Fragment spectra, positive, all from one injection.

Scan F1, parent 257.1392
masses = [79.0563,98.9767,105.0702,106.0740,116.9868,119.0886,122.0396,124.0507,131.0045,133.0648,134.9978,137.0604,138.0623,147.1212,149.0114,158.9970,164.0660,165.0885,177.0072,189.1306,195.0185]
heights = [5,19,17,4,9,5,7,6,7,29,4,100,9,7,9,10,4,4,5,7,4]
Likely formula C13H20O5 ([M+H]+, ion C13H21O5+). Observed at 184 s.
Peak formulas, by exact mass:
  105.0702 C8H9+
  133.0648 C9H9O+
  137.0604 C8H9O2+

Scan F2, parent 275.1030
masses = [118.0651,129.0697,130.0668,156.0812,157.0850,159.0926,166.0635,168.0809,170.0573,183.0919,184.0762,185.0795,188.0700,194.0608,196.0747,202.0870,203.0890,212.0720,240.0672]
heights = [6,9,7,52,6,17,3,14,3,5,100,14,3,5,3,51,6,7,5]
Candidate ion formulas, none certain: C14H15N2O4+ 0.61. Top candidate: [M+H]+ of C14H14N2O4. Assuming C14H15N2O4+: main product ions: 240.0672 C14H10NO3+, 212.0720 C13H10NO2+, 202.0870 C12H12NO2+, 194.0608 C13H8NO+, 184.0762 C12H10NO+, 183.0919 C12H11N2+, 168.0809 C12H10N+, 159.0926 C10H11N2+, 156.0812 C11H10N+, 129.0697 C10H9+, 118.0651 C8H8N+. Observed at 186 s.

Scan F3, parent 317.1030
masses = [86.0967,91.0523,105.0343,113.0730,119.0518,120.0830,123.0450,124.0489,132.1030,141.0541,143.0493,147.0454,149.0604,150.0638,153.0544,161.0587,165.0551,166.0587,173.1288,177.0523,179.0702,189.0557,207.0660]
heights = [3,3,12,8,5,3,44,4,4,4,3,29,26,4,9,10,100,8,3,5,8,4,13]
Likely formula C17H16O6 ([M+H]+, ion C17H17O6+). Observed at 186 s.
Peak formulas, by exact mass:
  105.0343 C7H5O+
  123.0450 C7H7O2+
  147.0454 C9H7O2+
  149.0604 C9H9O2+
  153.0544 C8H9O3+
  165.0551 C9H9O3+
  179.0702 C10H11O3+
  207.0660 C11H11O4+

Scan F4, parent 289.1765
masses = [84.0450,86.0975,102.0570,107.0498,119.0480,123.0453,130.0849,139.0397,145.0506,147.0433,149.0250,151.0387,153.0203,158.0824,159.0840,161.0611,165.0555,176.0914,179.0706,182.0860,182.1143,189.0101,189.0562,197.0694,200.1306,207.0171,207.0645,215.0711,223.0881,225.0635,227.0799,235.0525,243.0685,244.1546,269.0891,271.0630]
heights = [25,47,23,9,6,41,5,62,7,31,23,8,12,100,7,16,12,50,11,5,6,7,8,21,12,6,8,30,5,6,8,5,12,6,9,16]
Ion formula probably C13H25N2O5+. This spectrum alone may not be enough to confirm it. Observed at 189 s.
Peak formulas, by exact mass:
  84.0450 C4H6NO+
  86.0975 C5H12N+
  107.0498 C7H7O+
  123.0453 C7H7O2+
  139.0397 C7H7O3+
  145.0506 C6H9O4+
  151.0387 C8H7O3+
  158.0824 C7H12NO3+
  161.0611 C10H9O2+
  179.0706 C10H11O3+
  244.1546 C12H22NO4+ (CH3NO lost)

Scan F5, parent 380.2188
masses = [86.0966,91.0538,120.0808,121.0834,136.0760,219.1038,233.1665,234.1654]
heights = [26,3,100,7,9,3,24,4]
[M+H]+ of C19H29N3O5; a weak lead is Leu-Phe-Thr, CC(C)CC(N)C(=O)NC(Cc1ccccc1)C(=O)NC(C(=O)O)C(C)O or something close to it. Likely class: Polypeptides. Observed at 191 s.
Possible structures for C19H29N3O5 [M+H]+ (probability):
  Ile-Phe-Thr, CCC(C)C(N)C(=O)NC(Cc1ccccc1)C(=O)NC(C(=O)O)C(C)O: 0.22
  Leu-Phe-Thr, CC(C)CC(N)C(=O)NC(Cc1ccccc1)C(=O)NC(C(=O)O)C(C)O: 0.19
  something else: 0.59
Peak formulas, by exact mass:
  86.0966 C5H12N+
  120.0808 C8H10N+
  136.0760 C8H10NO+
  233.1665 C14H21N2O+

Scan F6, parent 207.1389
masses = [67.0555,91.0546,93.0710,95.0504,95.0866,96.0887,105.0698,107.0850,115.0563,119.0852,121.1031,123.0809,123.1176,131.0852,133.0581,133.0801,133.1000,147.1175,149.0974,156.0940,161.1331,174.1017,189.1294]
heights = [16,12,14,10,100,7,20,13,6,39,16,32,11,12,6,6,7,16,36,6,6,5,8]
Likely formula C13H18O2 ([M+H]+, ion C13H19O2+). Observed at 192 s.
Possible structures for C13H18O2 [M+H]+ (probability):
  4-Oxo-b-ionone, CC(=O)C=CC1=C(C)C(=O)CCC1(C)C: 0.06
  3,5,5-trimethyl-4-[(E)-3-oxobut-1-enyl]cyclohex-3-en-1-one, CC(=O)C=CC1=C(C)CC(=O)CC1(C)C: 0.04
  something else: 0.90
Peak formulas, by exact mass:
  91.0546 C7H7+
  93.0710 C7H9+
  95.0504 C6H7O+
  95.0866 C7H11+
  105.0698 C8H9+
  107.0850 C8H11+
  119.0852 C9H11+ (C4H8O2 lost)
  123.0809 C8H11O+ (C5H8O lost)
  123.1176 C9H15+ (C4H4O2 lost)
  131.0852 C10H11+ (C3H8O2 lost)
  147.1175 C11H15+ (C2H4O2 lost)
  149.0974 C10H13O+ (C3H6O lost)
  161.1331 C12H17+ (CH2O2 lost)

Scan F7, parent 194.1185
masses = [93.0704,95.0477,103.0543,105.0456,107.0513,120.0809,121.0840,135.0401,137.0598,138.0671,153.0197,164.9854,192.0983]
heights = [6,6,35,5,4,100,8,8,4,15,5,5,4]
Ion formula probably C11H16NO2+. This spectrum alone may not be enough to confirm it. Observed at 193 s.
Possible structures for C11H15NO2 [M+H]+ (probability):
  Ethyl L-phenylalanate, CCOC(=O)C(N)Cc1ccccc1: 0.44
  something else: 0.56
Peak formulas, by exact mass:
  93.0704 C7H9+
  103.0543 C8H7+ (C3H9NO2 lost)
  120.0809 C8H10N+ (C3H6O2 lost)
  138.0671 C8H10O2+•

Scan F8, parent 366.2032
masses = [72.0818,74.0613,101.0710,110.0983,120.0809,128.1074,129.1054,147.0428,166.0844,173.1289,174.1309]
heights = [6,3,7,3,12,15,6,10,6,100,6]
[M+H]+ of C18H27N3O5; a weak lead is Thr-Val-Phe, CC(C)C(NC(=O)C(N)C(C)O)C(=O)NC(Cc1ccccc1)C(=O)O or something close to it. Observed at 194 s.
Possible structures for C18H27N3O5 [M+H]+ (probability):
  Thr-Val-Phe, CC(C)C(NC(=O)C(N)C(C)O)C(=O)NC(Cc1ccccc1)C(=O)O: 0.52
  something else: 0.48
Peak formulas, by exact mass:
  72.0818 C4H10N+
  101.0710 C4H9N2O+
  120.0809 C8H10N+
  128.1074 C7H14NO+
  147.0428 C7H5N3O+•
  173.1289 C8H17N2O2+

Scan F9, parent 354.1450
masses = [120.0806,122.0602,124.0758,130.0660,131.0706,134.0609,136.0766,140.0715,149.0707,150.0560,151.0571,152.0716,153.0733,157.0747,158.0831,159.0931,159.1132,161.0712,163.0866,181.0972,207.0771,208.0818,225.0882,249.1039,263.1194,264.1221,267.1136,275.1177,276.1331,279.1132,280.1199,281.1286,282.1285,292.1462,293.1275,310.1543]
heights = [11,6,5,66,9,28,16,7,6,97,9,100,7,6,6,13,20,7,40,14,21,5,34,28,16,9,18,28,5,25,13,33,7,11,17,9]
Likely formula C19H19N3O4 ([M+H]+, ion C19H20N3O4+). Observed at 195 s.
Possible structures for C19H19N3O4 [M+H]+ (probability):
  Cc1ncc(CO)c(C2NC(C(=O)O)Cc3c2[nH]c2ccccc32)c1O: 0.46
  Cc1ncc(CO)c(C=NC(Cc2c[nH]c3ccccc23)C(=O)O)c1O: 0.09
  O=C(O)C1=CC(=CC=NC(Cc2c[nH]c3ccccc23)C(=O)O)CCN1: 0.03
  something else: 0.42
Peak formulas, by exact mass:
  120.0806 C8H10N+
  122.0602 C7H8NO+
  124.0758 C7H10NO+
  130.0660 C9H8N+
  134.0609 C8H8NO+
  136.0766 C8H10NO+
  140.0715 C7H10NO2+
  149.0707 C8H9N2O+
  150.0560 C8H8NO2+
  152.0716 C8H10NO2+
  159.0931 C10H11N2+
  161.0712 C9H9N2O+
  163.0866 C9H11N2O+
  181.0972 C9H13N2O2+
  207.0771 C10H11N2O3+
  225.0882 C10H13N2O4+
  249.1039 C16H13N2O+
  263.1194 C17H15N2O+ (C2H5NO3 lost)
  267.1136 C16H15N2O2+ (C3H5NO2 lost)
  279.1132 C17H15N2O2+ (C2H5NO2 lost)
  281.1286 C17H17N2O2+ (C2H3NO2 lost)
  292.1462 C18H18N3O+ (CH2O3 lost)

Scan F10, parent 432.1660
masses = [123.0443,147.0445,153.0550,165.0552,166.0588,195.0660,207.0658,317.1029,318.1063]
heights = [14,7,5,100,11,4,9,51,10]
Ion formula probably C22H26NO8+. Observed at 198 s.
Peak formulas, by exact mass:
  123.0443 C7H7O2+
  147.0445 C9H7O2+
  153.0550 C8H9O3+
  165.0552 C9H9O3+
  195.0660 C10H11O4+
  207.0658 C11H11O4+
  317.1029 C17H17O6+

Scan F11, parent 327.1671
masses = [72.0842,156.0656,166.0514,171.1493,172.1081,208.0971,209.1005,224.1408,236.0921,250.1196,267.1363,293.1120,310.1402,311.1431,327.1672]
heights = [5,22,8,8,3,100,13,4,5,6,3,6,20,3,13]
Mass differences fit NH3 to 310.1402. Candidate ion formulas, none certain: C14H23N4O5+ 0.87. Top candidate: [M+H]+ of C14H22N4O5. Assuming C14H23N4O5+: fragment formulas: 310.1402 C14H20N3O5+, 250.1196 C12H16N3O3+, 236.0921 C12H14NO4+, 224.1408 C11H18N3O2+, 208.0971 C11H14NO3+, 171.1493 C9H19N2O+, 166.0514 C8H8NO3+, 156.0656 C7H10NO3+. Observed at 200 s.

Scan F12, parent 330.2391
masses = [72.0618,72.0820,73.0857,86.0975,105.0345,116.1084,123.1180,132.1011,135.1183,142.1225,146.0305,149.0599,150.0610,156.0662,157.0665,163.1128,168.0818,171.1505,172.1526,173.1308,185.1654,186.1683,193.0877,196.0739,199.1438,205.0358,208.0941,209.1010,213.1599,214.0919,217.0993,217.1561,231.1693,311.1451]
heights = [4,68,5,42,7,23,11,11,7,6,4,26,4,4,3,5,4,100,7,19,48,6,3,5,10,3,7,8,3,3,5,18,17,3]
[M+H]+ of C16H31N3O4; a weak lead is Ile-Val-Val, CCC(C)C(N)C(=O)NC(C(=O)NC(C(=O)O)C(C)C)C(C)C or something close to it. This scan alone may not settle the call. Observed at 202 s.
Possible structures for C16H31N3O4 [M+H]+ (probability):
  Leu-Val-Val, CC(C)CC(N)C(=O)NC(C(=O)NC(C(=O)O)C(C)C)C(C)C: 0.16
  Ile-Val-Val, CCC(C)C(N)C(=O)NC(C(=O)NC(C(=O)O)C(C)C)C(C)C: 0.09
  something else: 0.75
Peak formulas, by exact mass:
  72.0820 C4H10N+
  86.0975 C5H12N+
  105.0345 C7H5O+
  116.1084 C6H14NO+
  123.1180 C9H15+
  135.1183 C10H15+
  142.1225 C8H16NO+
  149.0599 C9H9O2+
  163.1128 C11H15O+
  171.1505 C9H19N2O+
  185.1654 C10H21N2O+
  217.1561 C10H21N2O3+

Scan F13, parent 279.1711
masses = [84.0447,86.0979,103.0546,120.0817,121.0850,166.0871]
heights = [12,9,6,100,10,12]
[M+H]+ of C15H22N2O3; a weak lead is 2-[[(2S)-2-amino-3-phenylpropanoyl]amino]hexanoic acid, CCCCC(NC(=O)C(N)Cc1ccccc1)C(=O)O or something close to it. Likely class: Carboxylic acids and derivatives. Observed at 202 s.
Peak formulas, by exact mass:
  84.0447 C4H6NO+
  103.0546 C8H7+
  120.0817 C8H10N+
  166.0871 C9H12NO2+

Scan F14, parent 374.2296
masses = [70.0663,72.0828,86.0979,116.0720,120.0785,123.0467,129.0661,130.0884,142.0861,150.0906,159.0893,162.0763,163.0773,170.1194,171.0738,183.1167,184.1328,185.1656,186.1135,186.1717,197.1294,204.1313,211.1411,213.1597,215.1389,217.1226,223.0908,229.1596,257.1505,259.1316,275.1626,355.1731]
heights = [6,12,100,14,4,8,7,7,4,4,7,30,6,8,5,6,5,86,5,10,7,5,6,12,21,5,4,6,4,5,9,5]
Likely formula C17H31N3O6 ([M+H]+, ion C17H32N3O6+). Observed at 205 s.
Peak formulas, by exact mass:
  70.0663 C4H8N+
  116.0720 C5H10NO2+
  129.0661 C5H9N2O2+
  142.0861 C7H12NO2+
  162.0763 C6H12NO4+
  183.1167 C14H15+
  185.1656 C10H21N2O+
  186.1135 C9H16NO3+
  197.1294 C10H17N2O2+
  213.1597 C11H21N2O2+
  215.1389 C10H19N2O3+
  217.1226 C14H17O2+
  229.1596 C16H21O+
  257.1505 C12H21N2O4+

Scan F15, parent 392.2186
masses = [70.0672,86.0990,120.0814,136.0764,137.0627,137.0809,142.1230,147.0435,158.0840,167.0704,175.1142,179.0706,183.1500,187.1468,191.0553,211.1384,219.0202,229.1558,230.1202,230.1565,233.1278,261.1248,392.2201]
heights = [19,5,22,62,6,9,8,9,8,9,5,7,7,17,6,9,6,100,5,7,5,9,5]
[M+H]+ of C20H29N3O5; a weak lead is Tyr-Pro-Ile, CCC(C)C(NC(=O)C1CCCN1C(=O)C(N)Cc1ccc(O)cc1)C(=O)O or something close to it. Observed at 205 s.
Possible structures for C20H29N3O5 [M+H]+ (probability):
  Tyr-Pro-Ile, CCC(C)C(NC(=O)C1CCCN1C(=O)C(N)Cc1ccc(O)cc1)C(=O)O: 0.10
  something else: 0.90
Peak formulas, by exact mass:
  120.0814 C8H10N+
  136.0764 C8H10NO+
  142.1230 C8H16NO+
  167.0704 C9H11O3+
  179.0706 C10H11O3+
  183.1500 C10H19N2O+
  229.1558 C11H21N2O3+
  261.1248 C14H17N2O3+
  392.2201 precursor

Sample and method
Source given for the study: food metagenome
Acquired on: maXis
Extract: ethanol extraction
Method: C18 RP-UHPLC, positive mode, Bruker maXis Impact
Beverage category: white wine
Material: Lorimar 2015 Vineyard Blend (42% Grenache Blanc, 33% Viognier,25% Roussanne)-13.7% ABV
Data set: GFOP beverage
Keywords: food, beverage
